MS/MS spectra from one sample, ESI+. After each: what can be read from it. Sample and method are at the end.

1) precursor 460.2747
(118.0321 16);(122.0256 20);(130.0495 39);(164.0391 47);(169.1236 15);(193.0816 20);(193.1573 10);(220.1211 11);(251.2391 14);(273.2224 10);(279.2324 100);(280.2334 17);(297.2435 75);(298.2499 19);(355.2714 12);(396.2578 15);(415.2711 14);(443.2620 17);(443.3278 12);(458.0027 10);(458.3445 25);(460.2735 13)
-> Best ion formula, uncertain: C23H42NO6S+. A better scan would help confirm this. RT 401 s.
Assigned peaks: 118.0321 = C4H8NOS+; 130.0495 = C5H8NO3+; 273.2224 = C19H29O+; 279.2324 = C18H31O2+; 297.2435 = C18H33O3+; 396.2578 = C22H38NO3S+ loss of CH2O2 + H2O; 460.2735 = C23H42NO6S+ (precursor)

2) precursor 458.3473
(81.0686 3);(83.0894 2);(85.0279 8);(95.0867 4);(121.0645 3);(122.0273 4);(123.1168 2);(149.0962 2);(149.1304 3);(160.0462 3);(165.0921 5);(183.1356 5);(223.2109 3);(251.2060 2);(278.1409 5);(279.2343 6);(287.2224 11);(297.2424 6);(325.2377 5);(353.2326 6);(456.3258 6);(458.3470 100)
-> Best ion formula, uncertain: C25H48NO6+. A better scan would help confirm this. RT 413 s.

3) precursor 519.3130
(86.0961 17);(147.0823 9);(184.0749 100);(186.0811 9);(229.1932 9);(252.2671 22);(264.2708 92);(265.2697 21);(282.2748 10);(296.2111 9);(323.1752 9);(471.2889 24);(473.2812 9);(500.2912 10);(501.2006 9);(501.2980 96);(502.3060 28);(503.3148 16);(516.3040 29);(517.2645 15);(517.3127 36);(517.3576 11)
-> Small ions: 86.0961 C5H12N+. Formula: undetermined. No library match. RT 403 s.

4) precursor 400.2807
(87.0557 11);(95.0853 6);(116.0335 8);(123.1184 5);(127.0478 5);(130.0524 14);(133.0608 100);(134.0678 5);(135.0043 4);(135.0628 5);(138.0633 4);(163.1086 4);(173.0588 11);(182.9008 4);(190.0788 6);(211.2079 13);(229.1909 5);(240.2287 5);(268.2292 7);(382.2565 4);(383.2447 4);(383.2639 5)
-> Likely CCCCCCCCCCCCCC(=O)NCC(=O)NC(CC(N)=O)C(=O)O or a close isomer (C20H37N3O5, [M+H]+). Class: Carboxylic acids and derivatives. RT 409 s.
Structure candidates for C20H37N3O5 [M+H]+, most likely first: CCCCCCCCCCCCCC(=O)NCC(=O)NC(CC(N)=O)C(=O)O 0.71; something else 0.29
Assigned peaks: 87.0557 = C3H7N2O+; 95.0853 = C7H11+; 116.0335 = C4H6NO3+; 130.0524 = C8H6N2+•; 133.0608 = C4H9N2O3+; 163.1086 = C6H15N2O3+; 173.0588 = C11H9O2+; 229.1909 = C12H25N2O2+

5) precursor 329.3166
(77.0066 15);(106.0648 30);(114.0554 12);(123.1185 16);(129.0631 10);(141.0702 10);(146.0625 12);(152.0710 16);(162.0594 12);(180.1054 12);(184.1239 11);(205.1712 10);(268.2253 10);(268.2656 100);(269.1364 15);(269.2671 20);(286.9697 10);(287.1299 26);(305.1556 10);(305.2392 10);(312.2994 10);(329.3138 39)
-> Best ion formula, uncertain: C19H41N2O2+. RT 402 s.

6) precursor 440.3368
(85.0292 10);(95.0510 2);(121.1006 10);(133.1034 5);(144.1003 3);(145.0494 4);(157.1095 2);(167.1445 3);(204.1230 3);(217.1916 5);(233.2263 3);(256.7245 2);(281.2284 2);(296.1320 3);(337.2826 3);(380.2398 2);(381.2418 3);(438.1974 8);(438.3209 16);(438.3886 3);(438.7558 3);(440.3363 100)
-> Best ion formula, uncertain: C25H46NO5+. RT 407 s.

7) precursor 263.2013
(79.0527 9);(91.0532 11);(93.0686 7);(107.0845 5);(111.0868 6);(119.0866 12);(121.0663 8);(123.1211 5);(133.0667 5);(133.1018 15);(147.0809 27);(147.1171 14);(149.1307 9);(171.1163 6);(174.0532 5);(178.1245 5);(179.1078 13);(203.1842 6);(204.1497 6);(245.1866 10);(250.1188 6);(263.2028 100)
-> Small ions: 147.1171 C11H15+, 133.1018 C10H13+, 119.0866 C9H11+. Formula: undetermined. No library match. RT 404 s.

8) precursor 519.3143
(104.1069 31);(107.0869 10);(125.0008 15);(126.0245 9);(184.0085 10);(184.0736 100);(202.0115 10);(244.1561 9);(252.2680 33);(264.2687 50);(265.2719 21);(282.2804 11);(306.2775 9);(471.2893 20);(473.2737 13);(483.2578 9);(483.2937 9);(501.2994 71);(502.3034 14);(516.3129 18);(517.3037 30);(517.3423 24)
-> Precursor loses C2H6O to 473.2737. Small ions: 104.1069 C5H14NO+. Commonly read as 104.1069 (choline), though other structures fit. Formula: undetermined. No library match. RT 409 s.

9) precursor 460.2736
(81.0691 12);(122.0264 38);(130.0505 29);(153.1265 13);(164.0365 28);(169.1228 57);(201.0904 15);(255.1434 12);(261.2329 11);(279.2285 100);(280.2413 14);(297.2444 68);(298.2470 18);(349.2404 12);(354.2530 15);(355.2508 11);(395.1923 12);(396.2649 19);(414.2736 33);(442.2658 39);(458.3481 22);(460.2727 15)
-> Best ion formula, uncertain: C23H42NO6S+. A better scan would help confirm this. RT 404 s.
Assigned peaks: 81.0691 = C6H9+; 122.0264 = C3H8NO2S+; 130.0505 = C5H8NO3+; 153.1265 = C10H17O+; 164.0365 = C5H10NO3S+; 169.1228 = C10H17O2+; 201.0904 = C13H13O2+; 349.2404 = C18H37O4S+; 355.2508 = C23H33NO2+•; 460.2727 = C23H42NO6S+ (precursor)

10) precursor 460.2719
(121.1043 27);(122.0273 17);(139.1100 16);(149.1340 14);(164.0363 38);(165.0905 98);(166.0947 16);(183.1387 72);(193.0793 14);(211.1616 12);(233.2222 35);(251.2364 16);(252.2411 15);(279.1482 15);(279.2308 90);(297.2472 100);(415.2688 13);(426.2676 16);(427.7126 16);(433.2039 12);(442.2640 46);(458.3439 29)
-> Best ion formula, uncertain: C23H42NO6S+. RT 410 s.
Assigned peaks: 122.0273 = C3H8NO2S+; 165.0905 = C10H13O2+; 183.1387 = C11H19O2+; 251.2364 = C17H31O+; 279.2308 = C18H31O2+; 442.2640 = C23H40NO5S+ loss of H2O

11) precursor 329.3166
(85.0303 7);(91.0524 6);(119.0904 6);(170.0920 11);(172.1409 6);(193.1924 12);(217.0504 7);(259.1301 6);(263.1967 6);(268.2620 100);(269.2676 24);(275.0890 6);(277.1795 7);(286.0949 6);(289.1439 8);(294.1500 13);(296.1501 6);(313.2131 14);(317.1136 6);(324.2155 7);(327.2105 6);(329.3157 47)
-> Best ion formula, uncertain: C19H41N2O2+. RT 401 s.
Structure candidates for C19H40N2O2 [M+H]+, most likely first: N,N-dimethyl-3-(tetradecanoylamino)propan-1-amine oxide, CCCCCCCCCCCCCC(=O)NCCC[N+](C)(C)[O-] 0.38; 6-(2-hydroxyethylamino)-N-undecylhexanamide, CCCCCCCCCCCNC(=O)CCCCCNCCO 0.03; something else 0.59
Assigned peaks: 268.2620 = C17H34NO+ loss of C2H7NO; 329.3157 = C19H41N2O2+ (precursor)

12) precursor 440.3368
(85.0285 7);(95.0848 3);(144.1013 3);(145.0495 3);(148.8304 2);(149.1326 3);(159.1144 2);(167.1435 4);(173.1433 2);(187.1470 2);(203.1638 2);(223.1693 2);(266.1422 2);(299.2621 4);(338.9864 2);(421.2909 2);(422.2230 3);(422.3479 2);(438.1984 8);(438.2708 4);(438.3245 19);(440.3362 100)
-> Best ion formula, uncertain: C25H46NO5+. RT 408 s.

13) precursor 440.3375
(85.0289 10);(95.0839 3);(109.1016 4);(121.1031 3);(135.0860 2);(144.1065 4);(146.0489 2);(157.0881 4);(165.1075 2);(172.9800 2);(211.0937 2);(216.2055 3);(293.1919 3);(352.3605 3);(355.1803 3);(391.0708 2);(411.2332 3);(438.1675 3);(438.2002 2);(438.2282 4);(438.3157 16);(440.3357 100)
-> Best ion formula, uncertain: C25H46NO5+. RT 406 s.

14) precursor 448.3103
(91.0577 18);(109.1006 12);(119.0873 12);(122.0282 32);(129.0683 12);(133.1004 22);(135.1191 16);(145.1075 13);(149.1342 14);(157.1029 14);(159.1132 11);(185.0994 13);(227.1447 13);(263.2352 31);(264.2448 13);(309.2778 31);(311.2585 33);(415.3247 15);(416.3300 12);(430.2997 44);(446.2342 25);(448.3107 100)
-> Best ion formula, uncertain: C23H46NO5S+. A better scan would help confirm this. RT 404 s.

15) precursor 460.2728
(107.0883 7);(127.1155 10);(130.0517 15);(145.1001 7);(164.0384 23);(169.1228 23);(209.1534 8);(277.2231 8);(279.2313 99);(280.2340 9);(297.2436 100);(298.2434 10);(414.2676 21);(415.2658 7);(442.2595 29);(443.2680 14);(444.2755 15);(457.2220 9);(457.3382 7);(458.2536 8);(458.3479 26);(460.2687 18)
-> C23H42NO6S+; most likely C23H41NO6S as [M+H]+. No structure assigned. Class: Carboxylic acids and derivatives. RT 402 s.
Assigned peaks: 145.1001 = C11H13+; 164.0384 = C5H10NO3S+; 169.1228 = C10H17O2+; 209.1534 = C13H21O2+; 279.2313 = C18H31O2+; 297.2436 = C18H33O3+; 414.2676 = C22H40NO4S+ loss of CH2O2; 442.2595 = C23H40NO5S+ loss of H2O; 443.2680 = C23H41NO5S+•; 460.2687 = C23H42NO6S+ (precursor)

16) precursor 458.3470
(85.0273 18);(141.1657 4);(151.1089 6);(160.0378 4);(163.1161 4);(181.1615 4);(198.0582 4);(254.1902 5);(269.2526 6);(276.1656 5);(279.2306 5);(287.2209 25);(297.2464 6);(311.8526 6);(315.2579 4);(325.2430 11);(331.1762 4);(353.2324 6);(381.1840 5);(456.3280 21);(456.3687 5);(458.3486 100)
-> Best ion formula, uncertain: C25H48NO6+. RT 419 s.

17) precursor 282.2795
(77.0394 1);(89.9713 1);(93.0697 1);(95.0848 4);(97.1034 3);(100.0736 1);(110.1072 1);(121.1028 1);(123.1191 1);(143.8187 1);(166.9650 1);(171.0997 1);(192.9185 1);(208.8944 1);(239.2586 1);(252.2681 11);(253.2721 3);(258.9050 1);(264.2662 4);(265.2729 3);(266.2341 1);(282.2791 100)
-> The ion is C18H36NO+. RT 415 s.

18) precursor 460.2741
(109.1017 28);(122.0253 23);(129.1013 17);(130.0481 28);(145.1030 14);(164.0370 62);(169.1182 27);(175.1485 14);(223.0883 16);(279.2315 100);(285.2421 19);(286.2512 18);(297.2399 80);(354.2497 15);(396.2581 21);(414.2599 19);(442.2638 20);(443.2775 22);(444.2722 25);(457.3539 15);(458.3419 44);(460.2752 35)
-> Best ion formula, uncertain: C23H42NO6S+. RT 405 s.

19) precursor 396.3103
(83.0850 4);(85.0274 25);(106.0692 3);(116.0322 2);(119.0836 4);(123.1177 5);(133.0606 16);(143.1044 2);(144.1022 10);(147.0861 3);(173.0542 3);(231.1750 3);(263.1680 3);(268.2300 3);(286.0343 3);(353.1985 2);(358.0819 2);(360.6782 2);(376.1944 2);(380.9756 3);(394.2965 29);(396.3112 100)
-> Best ion formula, uncertain: C23H42NO4+. RT 410 s.

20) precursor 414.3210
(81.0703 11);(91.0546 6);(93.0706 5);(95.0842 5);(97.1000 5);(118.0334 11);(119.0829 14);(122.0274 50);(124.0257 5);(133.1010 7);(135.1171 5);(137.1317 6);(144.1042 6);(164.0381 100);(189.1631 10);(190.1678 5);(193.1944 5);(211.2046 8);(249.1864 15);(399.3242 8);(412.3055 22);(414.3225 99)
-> Best ion formula, uncertain: C23H44NO5+. A better scan would help confirm this. Some main peaks are unassigned, so the spectrum may be mixed. RT 400 s.

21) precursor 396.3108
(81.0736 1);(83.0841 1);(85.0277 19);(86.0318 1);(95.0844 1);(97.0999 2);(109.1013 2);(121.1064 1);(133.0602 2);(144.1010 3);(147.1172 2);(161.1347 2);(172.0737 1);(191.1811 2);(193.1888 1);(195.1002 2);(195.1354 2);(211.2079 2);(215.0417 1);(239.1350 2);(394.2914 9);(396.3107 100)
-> The ion is C23H42NO4+. A better scan would help confirm this. RT 411 s.
Assigned peaks: 85.0277 = C4H5O2+; 95.0844 = C7H11+; 109.1013 = C8H13+; 144.1010 = C7H14NO2+; 147.1172 = C11H15+; 195.1002 = C11H15O3+; 396.3107 = C23H42NO4+ (precursor)

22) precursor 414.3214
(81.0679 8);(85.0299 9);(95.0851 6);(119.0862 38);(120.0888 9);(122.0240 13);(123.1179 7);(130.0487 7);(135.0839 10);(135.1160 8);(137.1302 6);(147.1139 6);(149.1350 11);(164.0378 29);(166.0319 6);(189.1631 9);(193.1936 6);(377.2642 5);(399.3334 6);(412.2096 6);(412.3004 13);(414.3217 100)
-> Best ion formula, uncertain: C23H44NO5+. RT 407 s.

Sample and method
Source: Mus musculus
Instrument: maXis
Preparation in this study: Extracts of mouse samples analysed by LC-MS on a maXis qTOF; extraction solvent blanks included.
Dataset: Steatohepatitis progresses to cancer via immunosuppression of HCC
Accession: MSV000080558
